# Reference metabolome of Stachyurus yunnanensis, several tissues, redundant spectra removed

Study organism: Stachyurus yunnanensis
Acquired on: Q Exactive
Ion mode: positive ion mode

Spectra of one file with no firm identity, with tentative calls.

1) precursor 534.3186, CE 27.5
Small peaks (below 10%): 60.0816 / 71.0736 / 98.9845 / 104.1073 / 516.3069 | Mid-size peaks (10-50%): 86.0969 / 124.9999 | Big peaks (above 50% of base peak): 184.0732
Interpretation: Probably PC 18:2, C26H48NO8P, as [M+H]+.

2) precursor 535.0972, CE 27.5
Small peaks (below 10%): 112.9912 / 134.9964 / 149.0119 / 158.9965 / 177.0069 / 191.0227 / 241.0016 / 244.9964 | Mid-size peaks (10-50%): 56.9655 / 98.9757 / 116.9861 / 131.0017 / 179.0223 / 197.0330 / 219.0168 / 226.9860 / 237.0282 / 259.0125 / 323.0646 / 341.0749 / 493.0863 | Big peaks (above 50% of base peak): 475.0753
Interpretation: Neutral losses: C2H2O to 493.0863, C2H4O2 to 475.0753.

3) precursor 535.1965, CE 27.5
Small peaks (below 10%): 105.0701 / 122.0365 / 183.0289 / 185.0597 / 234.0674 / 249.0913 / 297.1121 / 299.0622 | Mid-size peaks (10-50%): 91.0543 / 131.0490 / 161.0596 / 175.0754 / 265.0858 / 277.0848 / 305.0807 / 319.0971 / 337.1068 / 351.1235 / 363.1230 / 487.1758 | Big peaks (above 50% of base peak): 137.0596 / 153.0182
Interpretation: C30H31O9+; most likely C30H30O9 as [M+H]+. No structure assigned.
Chance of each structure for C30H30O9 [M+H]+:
COc1cc(C2Oc3c(OC)cc(C4Oc5c(OC)cc(C=CC=O)cc5C4CO)cc3C2CO)ccc1O (37%)
something else (63%)

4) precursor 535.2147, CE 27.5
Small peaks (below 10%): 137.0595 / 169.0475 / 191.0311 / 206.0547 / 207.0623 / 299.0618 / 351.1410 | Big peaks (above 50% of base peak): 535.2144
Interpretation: Best ion formula, uncertain: C25H36NaO11+.

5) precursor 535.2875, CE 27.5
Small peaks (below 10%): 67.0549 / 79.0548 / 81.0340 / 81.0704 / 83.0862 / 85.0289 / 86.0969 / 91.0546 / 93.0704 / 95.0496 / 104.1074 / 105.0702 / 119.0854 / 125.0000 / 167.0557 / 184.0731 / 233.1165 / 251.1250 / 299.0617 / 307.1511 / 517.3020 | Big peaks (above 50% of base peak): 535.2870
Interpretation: Small ions: 104.1074 C5H14NO+, 86.0969 C5H12N+, 81.0340 C5H5O+.

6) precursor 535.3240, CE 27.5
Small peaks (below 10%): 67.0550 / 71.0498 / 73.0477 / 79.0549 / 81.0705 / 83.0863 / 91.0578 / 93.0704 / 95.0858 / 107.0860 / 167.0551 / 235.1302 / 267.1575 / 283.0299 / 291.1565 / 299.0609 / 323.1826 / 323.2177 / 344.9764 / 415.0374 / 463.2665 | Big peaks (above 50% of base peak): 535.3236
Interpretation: Best ion formula, uncertain: C28H48NaO8+.

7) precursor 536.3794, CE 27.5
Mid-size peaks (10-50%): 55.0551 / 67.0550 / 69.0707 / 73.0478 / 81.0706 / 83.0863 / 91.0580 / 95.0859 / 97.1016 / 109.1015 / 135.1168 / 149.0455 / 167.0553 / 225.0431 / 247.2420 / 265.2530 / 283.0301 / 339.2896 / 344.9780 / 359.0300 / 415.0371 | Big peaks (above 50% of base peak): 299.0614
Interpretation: Small ions: 95.0859 C7H11+, 83.0863 C6H11+, 81.0706 C6H9+.

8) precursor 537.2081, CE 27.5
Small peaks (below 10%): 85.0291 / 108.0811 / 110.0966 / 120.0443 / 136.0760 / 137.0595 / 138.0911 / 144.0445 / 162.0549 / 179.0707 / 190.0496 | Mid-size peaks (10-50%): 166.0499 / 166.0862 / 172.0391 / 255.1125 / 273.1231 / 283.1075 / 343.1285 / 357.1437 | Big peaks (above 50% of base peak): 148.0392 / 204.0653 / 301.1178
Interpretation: Best ion formula, uncertain: C25H33N2O11+.

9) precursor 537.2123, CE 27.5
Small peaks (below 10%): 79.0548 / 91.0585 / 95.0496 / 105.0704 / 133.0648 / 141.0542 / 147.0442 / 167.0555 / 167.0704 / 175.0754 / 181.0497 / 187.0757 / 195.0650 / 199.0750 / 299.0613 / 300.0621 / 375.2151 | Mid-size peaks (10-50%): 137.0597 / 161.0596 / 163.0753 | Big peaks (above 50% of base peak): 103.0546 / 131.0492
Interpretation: Best ion formula, uncertain: C30H33O9+.

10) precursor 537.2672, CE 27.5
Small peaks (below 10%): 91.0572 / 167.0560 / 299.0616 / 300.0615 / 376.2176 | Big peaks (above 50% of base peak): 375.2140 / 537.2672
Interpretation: Best ion formula, uncertain: C26H42NaO10+.

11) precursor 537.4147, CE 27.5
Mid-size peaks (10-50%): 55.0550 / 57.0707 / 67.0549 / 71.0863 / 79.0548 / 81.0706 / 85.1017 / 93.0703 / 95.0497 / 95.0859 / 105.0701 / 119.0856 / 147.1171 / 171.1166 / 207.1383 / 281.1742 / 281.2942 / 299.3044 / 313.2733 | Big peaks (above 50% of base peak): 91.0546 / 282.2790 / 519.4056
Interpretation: Best ion formula, uncertain: C32H57O6+.

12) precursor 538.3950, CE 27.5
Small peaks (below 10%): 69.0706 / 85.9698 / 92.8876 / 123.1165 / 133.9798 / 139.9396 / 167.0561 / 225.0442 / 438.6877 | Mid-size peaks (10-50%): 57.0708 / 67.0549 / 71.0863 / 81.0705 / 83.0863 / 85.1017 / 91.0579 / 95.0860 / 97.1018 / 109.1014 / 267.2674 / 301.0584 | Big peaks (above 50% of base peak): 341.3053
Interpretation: Probably MGMG 18:0, C27H52O9, as [M+NH4]+.

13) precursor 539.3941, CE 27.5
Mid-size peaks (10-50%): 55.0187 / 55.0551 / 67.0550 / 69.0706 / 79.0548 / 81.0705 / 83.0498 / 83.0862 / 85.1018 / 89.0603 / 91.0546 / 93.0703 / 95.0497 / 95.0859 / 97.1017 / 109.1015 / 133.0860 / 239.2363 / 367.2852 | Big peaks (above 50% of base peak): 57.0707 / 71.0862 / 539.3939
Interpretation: Small ions: 95.0859 C7H11+, 81.0705 C6H9+, 71.0862 C5H11+.

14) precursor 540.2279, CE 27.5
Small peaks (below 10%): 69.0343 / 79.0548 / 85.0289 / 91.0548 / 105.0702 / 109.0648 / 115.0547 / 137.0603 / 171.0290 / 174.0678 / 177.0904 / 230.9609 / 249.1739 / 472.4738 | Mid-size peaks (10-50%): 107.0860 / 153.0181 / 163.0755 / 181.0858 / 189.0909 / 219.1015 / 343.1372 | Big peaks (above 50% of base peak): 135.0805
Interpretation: Small ions: 135.0805 C9H11O+, 107.0860 C8H11+, 91.0548 C7H7+.

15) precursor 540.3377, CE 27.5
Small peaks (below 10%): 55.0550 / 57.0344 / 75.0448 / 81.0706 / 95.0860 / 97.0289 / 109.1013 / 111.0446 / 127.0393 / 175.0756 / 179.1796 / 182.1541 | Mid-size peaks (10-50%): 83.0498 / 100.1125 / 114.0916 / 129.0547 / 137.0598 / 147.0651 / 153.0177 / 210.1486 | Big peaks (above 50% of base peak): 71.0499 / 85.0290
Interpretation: Best ion formula, uncertain: C25H50NO11+.
